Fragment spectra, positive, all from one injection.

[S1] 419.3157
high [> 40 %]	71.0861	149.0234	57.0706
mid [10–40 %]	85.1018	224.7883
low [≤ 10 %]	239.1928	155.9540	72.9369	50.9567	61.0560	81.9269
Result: Ion C26H43O4+, likely [M+H]+ of C26H42O4; structure open. Likely class: Benzene and substituted derivatives. RT 4.5 min.
Ranked candidates for C26H42O4 [M+H]+: Diisononyl phthalate, CC(C)CCCCCCOC(=O)c1ccccc1C(=O)OCCCCCCC(C)C 0.30; Bis(3,5,5-trimethylhexyl) phthalate, CC(CCOC(=O)c1ccccc1C(=O)OCCC(C)CC(C)(C)C)CC(C)(C)C 0.05; bis(2,4-dimethylheptyl) benzene-1,2-dicarboxylate, CCCC(C)CC(C)COC(=O)c1ccccc1C(=O)OCC(C)CC(C)CCC 0.03; not listed 0.62
Assigned peaks: 57.0706 = C4H9+; 71.0861 = C5H11+; 85.1018 = C6H13+; 149.0234 = C8H5O3+

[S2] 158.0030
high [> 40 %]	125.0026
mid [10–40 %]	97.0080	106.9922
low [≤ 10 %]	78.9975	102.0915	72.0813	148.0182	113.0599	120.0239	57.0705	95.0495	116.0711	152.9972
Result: No annotation. RT 4.6 min.

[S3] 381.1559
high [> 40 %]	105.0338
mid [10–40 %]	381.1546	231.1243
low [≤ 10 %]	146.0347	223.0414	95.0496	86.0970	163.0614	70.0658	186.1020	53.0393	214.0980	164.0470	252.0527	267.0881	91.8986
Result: Tentative composition C20H21N4O4+. RT 4.6 min.
Ranked candidates for C20H20N4O4 [M+H]+: CCC(C)C(C(=O)O)N(C(=O)c1ccccc1)C(=O)c1cccc(N=[N+]=[N-])c1 (in silico) 0.12; not listed 0.88
Assigned peaks: 105.0338 = C7H5O+; 146.0347 = C7H4N3O+; 231.1243 = C12H15N4O+; 381.1546 = C20H21N4O4+ (precursor)

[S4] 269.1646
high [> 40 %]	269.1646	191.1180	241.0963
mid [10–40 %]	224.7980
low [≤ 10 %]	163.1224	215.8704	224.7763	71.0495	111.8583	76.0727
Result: Ion C17H21N2O+, likely [M+H]+ of C17H20N2O; structure open. This scan alone may not settle the call. RT 4.6 min.
Assigned peaks: 71.0495 = C4H7O+; 163.1224 = C10H15N2+; 191.1180 = C11H15N2O+; 269.1646 = C17H21N2O+ (precursor)

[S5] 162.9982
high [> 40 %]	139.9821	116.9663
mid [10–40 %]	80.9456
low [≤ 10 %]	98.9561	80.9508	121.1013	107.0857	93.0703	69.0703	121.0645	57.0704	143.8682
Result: Reads as inorganic or metal-containing ion. RT 4.7 min.

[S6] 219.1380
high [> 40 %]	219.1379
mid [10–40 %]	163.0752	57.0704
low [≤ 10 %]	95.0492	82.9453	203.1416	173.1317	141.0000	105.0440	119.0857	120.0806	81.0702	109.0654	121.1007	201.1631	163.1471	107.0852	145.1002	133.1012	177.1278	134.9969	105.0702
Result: Precursor loses C2H2O to 177.1278, CH2O2 to 173.1317, C4H8 to 163.0752. Candidate ion formulas, none certain: C14H19O2+, score 0.77. If C14H19O2+: fragments: 177.1278 C12H17O+, 163.0752 C10H11O2+, 133.1012 C10H13+, 121.1007 C9H13+, 119.0857 C9H11+, 109.0654 C7H9O+, 107.0852 C8H11+, 105.0702 C8H9+, 95.0492 C6H7O+, 81.0702 C6H9+, 57.0704 C4H9+. RT 4.7 min.

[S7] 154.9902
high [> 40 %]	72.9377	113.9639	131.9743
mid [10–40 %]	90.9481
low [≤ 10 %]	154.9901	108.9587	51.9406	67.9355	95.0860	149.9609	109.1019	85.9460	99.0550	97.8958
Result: Reads as inorganic or metal-containing ion. RT 4.8 min.

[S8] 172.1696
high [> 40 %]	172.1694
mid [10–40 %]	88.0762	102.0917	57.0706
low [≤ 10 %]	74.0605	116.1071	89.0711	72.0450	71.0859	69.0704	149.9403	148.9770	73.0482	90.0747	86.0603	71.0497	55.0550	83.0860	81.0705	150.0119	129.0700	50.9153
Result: [M+H]+ of C10H21NO, probably Decanamide, CCCCCCCCCC(N)=O. RT 4.9 min.
Ranked candidates for C10H21NO [M+H]+: Decanamide, CCCCCCCCCC(N)=O 0.72; not listed 0.28
Assigned peaks: 55.0550 = C4H7+; 57.0706 = C4H9+ (*CCCC); 69.0704 = C5H9+; 71.0497 = C4H7O+; 71.0859 = C5H11+ (*CCCCC); 72.0450 = C3H6NO+; 74.0605 = C3H8NO+; 83.0860 = C6H11+; 86.0603 = C4H8NO+ (*CCCC(N)=O); 88.0762 = C4H10NO+ (*CCCC(N)=O); 102.0917 = C5H12NO+ (*CCCCC(N)=O); 116.1071 = C6H14NO+ (*CCCCCC(N)=O); 172.1694 = C10H22NO+ (precursor)

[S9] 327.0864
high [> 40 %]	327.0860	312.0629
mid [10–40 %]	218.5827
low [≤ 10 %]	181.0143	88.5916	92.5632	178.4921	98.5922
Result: Tentative composition C18H15O6+. RT 4.9 min.
Assigned peaks: 181.0143 = C8H5O5+; 312.0629 = C17H12O6+•; 327.0860 = C18H15O6+ (precursor)

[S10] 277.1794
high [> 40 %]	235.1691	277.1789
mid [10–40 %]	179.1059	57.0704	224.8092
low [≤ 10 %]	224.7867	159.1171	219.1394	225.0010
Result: Tentatively (2,6-ditert-butyl-4-formylphenyl) acetate, CC(=O)Oc1c(C(C)(C)C)cc(C=O)cc1C(C)(C)C or a related isomer (C17H24O3, [M+H]+). RT 4.9 min.
Ranked candidates for C17H24O3 [M+H]+: (2,6-ditert-butyl-4-formylphenyl) acetate, CC(=O)Oc1c(C(C)(C)C)cc(C=O)cc1C(C)(C)C 0.21; (2,4-ditert-butyl-6-formylphenyl) acetate, CC(=O)Oc1c(C=O)cc(C(C)(C)C)cc1C(C)(C)C 0.05; (3,6-ditert-butyl-2-formylphenyl) acetate, CC(=O)Oc1c(C(C)(C)C)ccc(C(C)(C)C)c1C=O 0.03; CC(=O)OC=C1C=C(C(C)(C)C)C(=O)C(C(C)(C)C)=C1 0.03; not listed 0.68
Assigned peaks: 57.0704 = C4H9+; 159.1171 = C12H15+; 179.1059 = C11H15O2+; 235.1691 = C15H23O2+; 277.1789 = C17H25O3+ (precursor)

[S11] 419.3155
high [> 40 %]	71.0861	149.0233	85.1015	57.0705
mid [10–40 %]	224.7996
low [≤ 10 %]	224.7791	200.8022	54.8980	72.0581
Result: Ion C26H43O4+, likely [M+H]+ of C26H42O4; structure open. RT 5.0 min.
Ranked candidates for C26H42O4 [M+H]+: Diisononyl phthalate, CC(C)CCCCCCOC(=O)c1ccccc1C(=O)OCCCCCCC(C)C 0.30; Bis(3,5,5-trimethylhexyl) phthalate, CC(CCOC(=O)c1ccccc1C(=O)OCCC(C)CC(C)(C)C)CC(C)(C)C 0.05; bis(2,4-dimethylheptyl) benzene-1,2-dicarboxylate, CCCC(C)CC(C)COC(=O)c1ccccc1C(=O)OCC(C)CC(C)CCC 0.03; not listed 0.62
Assigned peaks: 57.0705 = C4H9+; 71.0861 = C5H11+; 85.1015 = C6H13+; 149.0233 = C8H5O3+

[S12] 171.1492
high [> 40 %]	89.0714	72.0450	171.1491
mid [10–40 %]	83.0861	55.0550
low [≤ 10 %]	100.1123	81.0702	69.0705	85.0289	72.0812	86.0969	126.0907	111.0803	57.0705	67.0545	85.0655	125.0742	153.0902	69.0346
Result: Ion C9H19N2O+, likely [M+H]+ of C9H18N2O; structure open. RT 5.0 min.
Ranked candidates for C9H18N2O [M+H]+: 3-Cyclohexyl-1,1-dimethylurea, CN(C)C(=O)NC1CCCCC1 0.28; not listed 0.72
Assigned peaks: 55.0550 = C4H7+; 69.0705 = C5H9+; 72.0450 = C3H6NO+; 81.0702 = C6H9+; 83.0861 = C6H11+; 89.0714 = C3H9N2O+; 100.1123 = C6H14N+; 171.1491 = C9H19N2O+ (precursor)

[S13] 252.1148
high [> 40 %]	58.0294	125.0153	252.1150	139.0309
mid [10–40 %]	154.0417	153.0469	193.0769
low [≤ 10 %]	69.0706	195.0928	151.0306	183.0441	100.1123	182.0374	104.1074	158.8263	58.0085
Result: Ion C14H19ClNO+, likely [M+H]+ of C14H18ClNO; structure open. RT 5.1 min.
Assigned peaks: 58.0294 = C2H4NO+; 69.0706 = C5H9+; 100.1123 = C6H14N+; 125.0153 = C7H6Cl+; 139.0309 = C8H8Cl+; 151.0306 = C9H8Cl+; 153.0469 = C9H10Cl+; 154.0417 = C8H9ClN+; 195.0928 = C12H16Cl+; 252.1150 = C14H19ClNO+ (precursor)

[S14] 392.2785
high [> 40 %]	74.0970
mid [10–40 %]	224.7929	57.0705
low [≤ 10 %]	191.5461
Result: Tentative composition C23H38NO4+. This scan alone may not settle the call. RT 5.1 min.
Ranked candidates for C23H37NO4 [M+H]+: methyl 4-[11-(butylamino)-11-oxoundecoxy]benzoate, CCCCNC(=O)CCCCCCCCCCOc1ccc(C(=O)OC)cc1 0.31; CCN(CC)C(=O)C1CCC2C3CCC(=O)C(C)(CCC(=O)O)C3CCC12C 0.17; not listed 0.52
Assigned peaks: 57.0705 = C4H9+; 74.0970 = C4H12N+

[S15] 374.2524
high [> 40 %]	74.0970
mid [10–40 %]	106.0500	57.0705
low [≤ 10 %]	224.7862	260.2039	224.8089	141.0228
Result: Tentative composition C19H36NO6+. RT 5.1 min.
Assigned peaks: 57.0705 = C4H9+; 74.0970 = C4H12N+; 106.0500 = C3H8NO3+

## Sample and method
Sample origin: Bacillus subtilis
Mass spectrometer: Q Exactive HF
Preparation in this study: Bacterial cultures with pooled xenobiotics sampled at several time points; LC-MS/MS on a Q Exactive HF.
Time: time point 6
Method: Q Exactive HF
Dataset: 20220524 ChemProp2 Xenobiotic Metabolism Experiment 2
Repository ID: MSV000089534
